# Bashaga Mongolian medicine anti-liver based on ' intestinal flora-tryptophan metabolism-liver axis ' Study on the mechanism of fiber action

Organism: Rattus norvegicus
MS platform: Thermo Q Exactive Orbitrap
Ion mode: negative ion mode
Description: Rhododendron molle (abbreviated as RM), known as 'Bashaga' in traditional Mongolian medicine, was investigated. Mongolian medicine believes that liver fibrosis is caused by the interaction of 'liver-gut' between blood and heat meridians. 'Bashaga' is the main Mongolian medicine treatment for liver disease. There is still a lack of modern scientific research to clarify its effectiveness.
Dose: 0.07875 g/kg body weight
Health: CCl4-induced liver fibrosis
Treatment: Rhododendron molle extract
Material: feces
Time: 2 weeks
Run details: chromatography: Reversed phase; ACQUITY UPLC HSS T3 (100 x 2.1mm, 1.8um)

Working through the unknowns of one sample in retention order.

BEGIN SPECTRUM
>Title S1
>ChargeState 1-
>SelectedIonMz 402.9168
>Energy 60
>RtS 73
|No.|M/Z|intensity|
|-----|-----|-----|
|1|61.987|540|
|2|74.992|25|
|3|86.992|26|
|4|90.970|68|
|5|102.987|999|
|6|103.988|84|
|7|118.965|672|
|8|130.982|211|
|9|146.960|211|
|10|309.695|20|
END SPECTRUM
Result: Reads as inorganic or metal-containing ion.

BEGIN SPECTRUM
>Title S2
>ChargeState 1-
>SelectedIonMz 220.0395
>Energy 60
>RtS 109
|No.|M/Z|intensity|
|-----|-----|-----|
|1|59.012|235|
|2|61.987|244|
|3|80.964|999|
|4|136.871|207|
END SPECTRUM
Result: Reads as inorganic or metal-containing ion. The spectrum may be mixed.

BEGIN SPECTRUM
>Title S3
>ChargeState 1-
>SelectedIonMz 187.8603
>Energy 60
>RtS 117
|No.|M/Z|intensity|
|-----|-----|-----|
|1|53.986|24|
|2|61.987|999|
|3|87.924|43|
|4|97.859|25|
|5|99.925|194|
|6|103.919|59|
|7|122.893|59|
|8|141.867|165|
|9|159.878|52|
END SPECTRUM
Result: Reads as inorganic or metal-containing ion. The spectrum may be mixed.

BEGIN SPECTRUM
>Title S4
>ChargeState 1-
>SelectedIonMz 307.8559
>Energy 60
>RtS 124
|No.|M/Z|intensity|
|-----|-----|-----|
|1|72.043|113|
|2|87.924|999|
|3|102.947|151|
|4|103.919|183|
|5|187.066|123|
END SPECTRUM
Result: Reads as inorganic or metal-containing ion.

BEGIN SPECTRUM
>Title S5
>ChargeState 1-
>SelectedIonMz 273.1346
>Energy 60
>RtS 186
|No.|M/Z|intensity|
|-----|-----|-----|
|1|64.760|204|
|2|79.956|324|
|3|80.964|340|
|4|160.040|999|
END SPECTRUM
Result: Tentative composition C13H21O6-. Much of the strong signal is not assigned to this ion.

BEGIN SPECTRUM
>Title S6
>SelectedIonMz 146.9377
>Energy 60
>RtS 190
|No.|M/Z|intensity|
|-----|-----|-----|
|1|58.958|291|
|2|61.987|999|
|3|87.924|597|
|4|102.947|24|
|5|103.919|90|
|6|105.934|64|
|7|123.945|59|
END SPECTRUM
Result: Reads as inorganic or metal-containing ion. The spectrum may be mixed.

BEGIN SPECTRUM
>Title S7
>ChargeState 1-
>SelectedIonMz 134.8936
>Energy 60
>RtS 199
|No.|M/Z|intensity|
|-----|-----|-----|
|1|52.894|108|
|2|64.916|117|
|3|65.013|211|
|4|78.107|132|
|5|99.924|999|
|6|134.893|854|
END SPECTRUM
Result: Reads as inorganic or metal-containing ion.

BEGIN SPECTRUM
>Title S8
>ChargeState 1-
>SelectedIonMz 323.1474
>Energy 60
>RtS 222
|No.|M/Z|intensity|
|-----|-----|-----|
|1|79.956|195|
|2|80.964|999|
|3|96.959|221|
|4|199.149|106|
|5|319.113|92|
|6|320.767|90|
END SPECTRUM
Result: The ion is C15H24NaO6-. Another ion of the same compound would help confirm this. Much of the strong signal is not assigned to this ion.

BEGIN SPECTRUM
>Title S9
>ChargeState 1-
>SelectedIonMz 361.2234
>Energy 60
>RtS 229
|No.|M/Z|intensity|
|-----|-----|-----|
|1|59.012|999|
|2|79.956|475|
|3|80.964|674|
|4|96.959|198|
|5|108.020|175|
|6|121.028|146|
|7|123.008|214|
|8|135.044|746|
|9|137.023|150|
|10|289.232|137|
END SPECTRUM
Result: Tentative composition C18H33O7-. Another ion of the same compound would help confirm this.

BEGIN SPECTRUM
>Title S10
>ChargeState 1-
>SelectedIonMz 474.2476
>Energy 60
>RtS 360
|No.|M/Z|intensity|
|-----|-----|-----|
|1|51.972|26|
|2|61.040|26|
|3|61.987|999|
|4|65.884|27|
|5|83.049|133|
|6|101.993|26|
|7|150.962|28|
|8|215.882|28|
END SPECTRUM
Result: Tentative composition C24H37NNaO7-. Another ion of the same compound would help confirm this.

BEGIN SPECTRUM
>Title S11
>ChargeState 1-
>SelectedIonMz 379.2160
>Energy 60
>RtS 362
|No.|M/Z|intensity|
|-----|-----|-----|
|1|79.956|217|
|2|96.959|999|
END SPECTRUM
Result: C18H35O6S-; most likely C18H36O6S as [M-H]-. No structure assigned.

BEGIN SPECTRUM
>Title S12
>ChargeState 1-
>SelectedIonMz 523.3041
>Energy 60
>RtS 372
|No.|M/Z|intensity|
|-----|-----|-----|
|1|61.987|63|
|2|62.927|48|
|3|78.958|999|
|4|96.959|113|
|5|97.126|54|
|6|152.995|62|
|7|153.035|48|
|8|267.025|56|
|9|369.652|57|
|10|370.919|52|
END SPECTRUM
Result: Tentative composition C25H48O9P-.

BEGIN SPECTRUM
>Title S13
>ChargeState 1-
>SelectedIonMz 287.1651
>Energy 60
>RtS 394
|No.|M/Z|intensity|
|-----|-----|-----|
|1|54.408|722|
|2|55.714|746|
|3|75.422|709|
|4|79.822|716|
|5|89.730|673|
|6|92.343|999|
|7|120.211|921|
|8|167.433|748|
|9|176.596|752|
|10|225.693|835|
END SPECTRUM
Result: Tentative composition C18H23O3-. Another ion of the same compound would help confirm this. Much of the strong signal is not assigned to this ion.

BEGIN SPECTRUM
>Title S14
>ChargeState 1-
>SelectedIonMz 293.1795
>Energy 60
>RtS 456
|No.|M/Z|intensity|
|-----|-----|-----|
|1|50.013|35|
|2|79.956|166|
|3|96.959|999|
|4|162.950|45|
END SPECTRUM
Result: Tentative composition C14H29O4S-.

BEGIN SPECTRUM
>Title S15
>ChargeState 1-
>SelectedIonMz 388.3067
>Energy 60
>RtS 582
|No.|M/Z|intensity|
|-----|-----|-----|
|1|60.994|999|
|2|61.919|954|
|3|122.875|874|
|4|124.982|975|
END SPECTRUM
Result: Tentative composition C21H42NO5-. Much of the strong signal is not assigned to this ion.

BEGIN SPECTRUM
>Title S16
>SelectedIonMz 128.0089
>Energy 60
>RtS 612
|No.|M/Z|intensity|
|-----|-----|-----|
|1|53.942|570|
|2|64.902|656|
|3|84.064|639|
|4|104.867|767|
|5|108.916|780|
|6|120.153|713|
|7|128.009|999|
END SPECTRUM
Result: Reads as inorganic or metal-containing ion.

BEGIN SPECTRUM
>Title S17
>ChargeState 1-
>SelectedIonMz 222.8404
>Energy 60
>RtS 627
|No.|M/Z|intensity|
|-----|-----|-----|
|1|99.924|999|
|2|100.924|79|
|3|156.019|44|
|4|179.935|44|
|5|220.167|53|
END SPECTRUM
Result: Reads as inorganic or metal-containing ion.

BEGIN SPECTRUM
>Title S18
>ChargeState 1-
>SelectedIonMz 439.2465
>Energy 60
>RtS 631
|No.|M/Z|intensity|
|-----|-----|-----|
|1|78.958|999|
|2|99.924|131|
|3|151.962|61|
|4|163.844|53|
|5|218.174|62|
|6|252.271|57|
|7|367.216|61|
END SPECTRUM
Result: Tentative composition C20H40O8P-. Much of the strong signal is not assigned to this ion.

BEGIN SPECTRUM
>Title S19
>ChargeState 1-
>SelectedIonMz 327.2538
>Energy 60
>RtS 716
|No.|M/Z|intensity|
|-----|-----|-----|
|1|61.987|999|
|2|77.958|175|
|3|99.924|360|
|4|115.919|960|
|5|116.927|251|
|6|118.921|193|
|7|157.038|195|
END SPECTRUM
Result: Tentative composition C19H35O4-. Much of the strong signal is not assigned to this ion. The spectrum may be mixed.

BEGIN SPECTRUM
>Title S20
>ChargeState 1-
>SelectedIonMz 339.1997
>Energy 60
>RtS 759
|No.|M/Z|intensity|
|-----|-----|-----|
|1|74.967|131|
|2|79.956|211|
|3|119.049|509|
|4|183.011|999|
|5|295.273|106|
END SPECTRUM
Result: Tentative composition C19H31O3S-.

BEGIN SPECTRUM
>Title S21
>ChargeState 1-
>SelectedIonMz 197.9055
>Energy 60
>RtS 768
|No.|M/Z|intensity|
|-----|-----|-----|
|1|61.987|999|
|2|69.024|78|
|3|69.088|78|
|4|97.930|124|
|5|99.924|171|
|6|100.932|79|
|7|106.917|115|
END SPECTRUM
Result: Reads as inorganic or metal-containing ion.
